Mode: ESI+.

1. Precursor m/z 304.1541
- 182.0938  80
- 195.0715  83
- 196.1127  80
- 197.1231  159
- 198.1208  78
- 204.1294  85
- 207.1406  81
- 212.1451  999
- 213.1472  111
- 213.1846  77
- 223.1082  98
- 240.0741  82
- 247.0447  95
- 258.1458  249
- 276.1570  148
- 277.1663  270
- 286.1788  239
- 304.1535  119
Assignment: Best ion formula, uncertain: C17H22NO4+. RT = 201 s

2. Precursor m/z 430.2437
- 175.1206  72
- 176.0882  74
- 187.1115  104 C13H15O+
- 201.0905  96 C13H13O2+
- 205.1242  89
- 209.1162  95 C12H17O3+
- 215.1410  87
- 216.1224  999 C10H18NO4+
- 217.1251  181
- 242.0898  80
- 242.1395  138 C12H20NO4+ loss of C9H16O4
- 267.1394  92
- 267.1965  70 C16H27O3+ loss of C5H9NO5
- 285.1485  126 C18H21O3+ loss of C3H15NO5
- 297.0379  73
- 367.2467  132
- 387.1866  76
- 399.1006  77
Assignment: Best ion formula, uncertain: C21H36NO8+. A better scan would help confirm this. RT = 205 s

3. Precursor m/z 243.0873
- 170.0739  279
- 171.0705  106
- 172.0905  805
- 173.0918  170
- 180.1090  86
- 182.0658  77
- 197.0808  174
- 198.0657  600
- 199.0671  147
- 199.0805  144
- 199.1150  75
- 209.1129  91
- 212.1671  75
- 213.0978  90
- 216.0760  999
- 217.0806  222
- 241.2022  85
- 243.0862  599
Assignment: [M+H]+ of C12H10N4O2, probably lumichrome, Cc1cc2nc3[nH]c(=O)[nH]c(=O)c3nc2cc1C. RT = 208 s

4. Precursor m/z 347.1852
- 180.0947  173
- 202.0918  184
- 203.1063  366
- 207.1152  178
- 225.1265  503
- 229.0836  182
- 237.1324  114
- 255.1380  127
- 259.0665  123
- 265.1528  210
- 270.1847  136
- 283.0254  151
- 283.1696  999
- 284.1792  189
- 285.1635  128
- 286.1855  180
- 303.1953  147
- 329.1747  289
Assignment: C20H27O5+; most likely C20H26O5 as [M+H]+. No structure assigned. RT = 216 s

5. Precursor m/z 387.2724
- 178.0932  93
- 178.1167  142
- 183.1064  118
- 185.1233  102
- 190.0673  93
- 205.1327  999 C12H17N2O+ loss of C8H19N2NaO
- 219.0968  102 C9H14N3NaO2+•
- 223.1302  113
- 229.1598  102
- 231.1321  128
- 256.1673  104 C15H23NNaO+ loss of C5H13N3O
- 257.1508  121 C15H22NaO2+ loss of C5H14N4
- 281.0981  106
- 282.1245  92
- 285.1820  156 C17H26NaO2+ loss of C3H10N4
- 303.1948  167
- 307.1477  93
- 385.3497  100
Assignment: The ion is C20H36N4NaO2+. A better scan would help confirm this. RT = 217 s

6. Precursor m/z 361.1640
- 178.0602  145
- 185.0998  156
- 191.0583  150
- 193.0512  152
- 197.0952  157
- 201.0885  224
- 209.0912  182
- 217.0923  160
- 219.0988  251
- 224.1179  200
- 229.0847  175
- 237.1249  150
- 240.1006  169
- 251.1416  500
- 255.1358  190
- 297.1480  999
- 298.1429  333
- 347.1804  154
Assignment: The ion is C20H25O6+. Some main peaks are unassigned, so the spectrum may be mixed. RT = 222 s

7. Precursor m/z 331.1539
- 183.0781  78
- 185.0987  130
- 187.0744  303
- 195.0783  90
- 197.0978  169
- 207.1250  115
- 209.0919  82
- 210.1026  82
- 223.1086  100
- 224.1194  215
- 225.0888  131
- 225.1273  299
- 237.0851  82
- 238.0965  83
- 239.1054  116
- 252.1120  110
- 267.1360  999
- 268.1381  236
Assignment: The ion is C19H23O5+. A better scan would help confirm this. RT = 223 s

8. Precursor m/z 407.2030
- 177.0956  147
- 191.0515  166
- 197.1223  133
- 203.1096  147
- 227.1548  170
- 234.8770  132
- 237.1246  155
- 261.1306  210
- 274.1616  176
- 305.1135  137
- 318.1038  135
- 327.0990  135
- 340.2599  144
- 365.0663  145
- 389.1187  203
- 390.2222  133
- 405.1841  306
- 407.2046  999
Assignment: Best ion formula, uncertain: C20H32NaO7+. This ion alone may not settle the call. Some main peaks are unassigned, so the spectrum may be mixed. RT = 227 s

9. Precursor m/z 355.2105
- 171.1193  169
- 176.1062  154
- 181.1048  189
- 185.1321  166 C14H17+ loss of C5H14O6
- 189.0929  180
- 227.1789  999 C17H23+ loss of C2H8O6
- 231.0639  166
- 231.1347  191
- 237.1631  280 C18H21+ loss of CH10O6
- 248.1618  167
- 255.1729  435 C18H23O+ loss of CH8O5
- 259.1679  180 C17H23O2+ loss of C2H8O4
- 271.1686  236 C18H23O2+ loss of CH8O4
- 273.1839  625 C18H25O2+ loss of CH6O4
- 274.1894  156
- 289.1999  154 C15H29O5+ loss of C4H2O
- 301.1799  192 C19H25O3+ loss of 3 H2O
- 337.1198  177
Assignment: Best ion formula, uncertain: C19H31O6+. RT = 228 s

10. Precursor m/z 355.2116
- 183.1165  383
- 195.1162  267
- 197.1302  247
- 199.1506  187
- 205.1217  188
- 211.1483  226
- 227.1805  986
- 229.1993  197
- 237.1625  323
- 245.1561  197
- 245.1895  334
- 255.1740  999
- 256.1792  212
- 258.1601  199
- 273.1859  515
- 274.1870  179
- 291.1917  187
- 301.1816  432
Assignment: Best ion formula, uncertain: C19H31O6+. RT = 241 s

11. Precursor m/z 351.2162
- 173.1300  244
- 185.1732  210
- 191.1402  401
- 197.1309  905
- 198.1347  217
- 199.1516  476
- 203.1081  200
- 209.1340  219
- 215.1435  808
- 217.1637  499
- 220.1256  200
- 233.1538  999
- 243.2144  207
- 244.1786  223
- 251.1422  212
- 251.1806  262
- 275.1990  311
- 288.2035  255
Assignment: The ion is C20H31O5+. Some main peaks are unassigned, so the spectrum may be mixed. RT = 242 s

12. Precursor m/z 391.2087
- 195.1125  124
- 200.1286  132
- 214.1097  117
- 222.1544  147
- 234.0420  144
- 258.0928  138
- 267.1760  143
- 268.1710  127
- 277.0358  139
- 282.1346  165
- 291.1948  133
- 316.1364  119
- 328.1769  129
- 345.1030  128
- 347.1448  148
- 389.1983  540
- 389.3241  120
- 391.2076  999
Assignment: Best ion formula, uncertain: C20H32NaO6+. A better scan would help confirm this. Some main peaks are unassigned, so the spectrum may be mixed. RT = 243 s

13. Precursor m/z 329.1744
- 172.0830  130
- 181.1019  67 C14H13+ loss of C6H12O4
- 184.0877  105 C13H12O+•
- 186.0947  66
- 197.0966  72 C14H13O+ loss of C6H12O3
- 201.0916  999 C13H13O2+ loss of C7H12O2
- 202.0975  276
- 208.0412  79
- 211.1103  63
- 213.0898  199 C14H13O2+ loss of C6H12O2
- 213.1325  65
- 215.1039  133
- 227.1077  270
- 228.1129  111
- 235.1467  71
- 247.1474  134 C19H19+ loss of CH6O4
- 265.1591  79 C19H21O+ loss of CH2O2 + H2O
- 314.1716  77
Assignment: C20H25O4+; most likely C20H24O4 as [M+H]+. No structure assigned. RT = 255 s

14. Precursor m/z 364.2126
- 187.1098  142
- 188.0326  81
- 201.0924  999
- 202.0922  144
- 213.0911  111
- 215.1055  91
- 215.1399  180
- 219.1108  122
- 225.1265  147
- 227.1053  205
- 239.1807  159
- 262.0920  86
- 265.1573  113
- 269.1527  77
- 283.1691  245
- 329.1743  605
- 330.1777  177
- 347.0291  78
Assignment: Best ion formula, uncertain: C20H30NO5+. RT = 255 s

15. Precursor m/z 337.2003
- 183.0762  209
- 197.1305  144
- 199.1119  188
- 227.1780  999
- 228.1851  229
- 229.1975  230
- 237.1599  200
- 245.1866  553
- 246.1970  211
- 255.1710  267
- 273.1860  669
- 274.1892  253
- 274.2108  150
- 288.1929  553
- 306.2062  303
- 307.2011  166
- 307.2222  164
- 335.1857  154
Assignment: Best ion formula, uncertain: C19H29O5+. Some main peaks are unassigned, so the spectrum may be mixed. RT = 256 s

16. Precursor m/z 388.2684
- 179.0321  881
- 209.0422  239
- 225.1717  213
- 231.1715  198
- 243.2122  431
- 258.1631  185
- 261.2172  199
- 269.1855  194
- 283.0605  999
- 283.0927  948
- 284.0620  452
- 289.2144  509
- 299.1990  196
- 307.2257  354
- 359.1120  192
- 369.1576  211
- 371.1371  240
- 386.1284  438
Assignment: Best ion formula, uncertain: C20H38NO6+. A better scan would help confirm this. RT = 269 s

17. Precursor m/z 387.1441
- 179.0298  38
- 181.0305  18
- 201.0510  16
- 205.0548  24
- 237.0972  17 C9H17O7+ loss of C12H6
- 240.0819  16
- 269.0833  23
- 275.1942  16
- 283.0598  333 C16H11O5+ loss of C5H12O2
- 283.1668  16
- 284.0637  38
- 285.0663  18
- 297.0752  72 C17H13O5+ loss of C4H10O2
- 298.0824  24
- 311.2043  18
- 355.1175  16 C20H19O6+ loss of CH4O
- 385.1271  124
- 387.1434  999 C21H23O7+ (precursor)
Assignment: Best ion formula, uncertain: C21H23O7+. RT = 271 s

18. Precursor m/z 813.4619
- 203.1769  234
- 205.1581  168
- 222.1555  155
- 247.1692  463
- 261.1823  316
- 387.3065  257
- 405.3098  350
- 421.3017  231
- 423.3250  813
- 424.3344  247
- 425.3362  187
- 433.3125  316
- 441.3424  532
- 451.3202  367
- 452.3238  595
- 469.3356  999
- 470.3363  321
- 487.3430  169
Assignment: The ion is C42H69O15+. RT = 283 s

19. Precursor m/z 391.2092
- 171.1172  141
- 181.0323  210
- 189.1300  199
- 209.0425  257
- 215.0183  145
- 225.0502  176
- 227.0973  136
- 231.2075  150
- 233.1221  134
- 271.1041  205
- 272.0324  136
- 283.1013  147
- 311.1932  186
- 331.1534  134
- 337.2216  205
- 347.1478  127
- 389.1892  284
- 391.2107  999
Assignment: Best ion formula, uncertain: C20H32NaO6+. A better scan would help confirm this. Some main peaks are unassigned, so the spectrum may be mixed. RT = 285 s

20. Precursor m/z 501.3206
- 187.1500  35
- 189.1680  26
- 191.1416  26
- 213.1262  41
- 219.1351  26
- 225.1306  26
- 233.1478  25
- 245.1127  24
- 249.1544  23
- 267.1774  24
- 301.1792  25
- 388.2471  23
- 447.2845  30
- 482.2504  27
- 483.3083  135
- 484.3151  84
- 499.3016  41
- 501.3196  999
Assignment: Best ion formula, uncertain: C30H45O6+. RT = 285 s

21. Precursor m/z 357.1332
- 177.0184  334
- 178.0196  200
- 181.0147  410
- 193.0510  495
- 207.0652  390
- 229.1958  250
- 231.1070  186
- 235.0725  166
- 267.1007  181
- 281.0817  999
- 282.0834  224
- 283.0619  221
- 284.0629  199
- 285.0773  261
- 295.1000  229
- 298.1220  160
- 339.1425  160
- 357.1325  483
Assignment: Best ion formula, uncertain: C20H21O6+. A better scan would help confirm this. RT = 286 s

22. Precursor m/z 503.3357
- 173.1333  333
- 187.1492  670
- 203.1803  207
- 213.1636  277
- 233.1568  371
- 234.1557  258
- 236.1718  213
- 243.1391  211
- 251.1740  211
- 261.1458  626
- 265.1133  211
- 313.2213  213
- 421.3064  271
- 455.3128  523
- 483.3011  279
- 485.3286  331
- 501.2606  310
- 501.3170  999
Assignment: The ion is C30H47O6+. A better scan would help confirm this. RT = 287 s

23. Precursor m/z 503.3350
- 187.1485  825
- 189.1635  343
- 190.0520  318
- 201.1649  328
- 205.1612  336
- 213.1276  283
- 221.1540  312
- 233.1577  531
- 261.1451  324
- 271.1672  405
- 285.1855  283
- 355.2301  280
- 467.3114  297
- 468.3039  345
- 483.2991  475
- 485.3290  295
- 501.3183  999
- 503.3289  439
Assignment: Best ion formula, uncertain: C30H47O6+. RT = 288 s

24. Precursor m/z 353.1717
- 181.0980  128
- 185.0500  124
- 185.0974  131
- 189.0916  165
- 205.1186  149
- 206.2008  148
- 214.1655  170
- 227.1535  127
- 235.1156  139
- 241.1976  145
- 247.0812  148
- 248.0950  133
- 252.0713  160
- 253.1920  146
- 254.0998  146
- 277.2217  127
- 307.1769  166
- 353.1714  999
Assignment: Best ion formula, uncertain: C20H26NaO4+. A better scan would help confirm this. Some main peaks are unassigned, so the spectrum may be mixed. RT = 292 s

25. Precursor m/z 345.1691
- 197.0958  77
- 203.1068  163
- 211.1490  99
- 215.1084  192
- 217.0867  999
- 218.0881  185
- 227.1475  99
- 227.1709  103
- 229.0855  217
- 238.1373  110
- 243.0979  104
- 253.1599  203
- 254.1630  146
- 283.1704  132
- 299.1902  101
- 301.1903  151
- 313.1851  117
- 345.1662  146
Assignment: The ion is C20H25O5+. RT = 294 s

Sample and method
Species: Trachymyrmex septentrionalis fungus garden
MS platform: maXis
Run details: material: fungus garden; extract: dichloromethane/methanol; method: C18 reversed phase, ESI, maXis Q-TOF
Data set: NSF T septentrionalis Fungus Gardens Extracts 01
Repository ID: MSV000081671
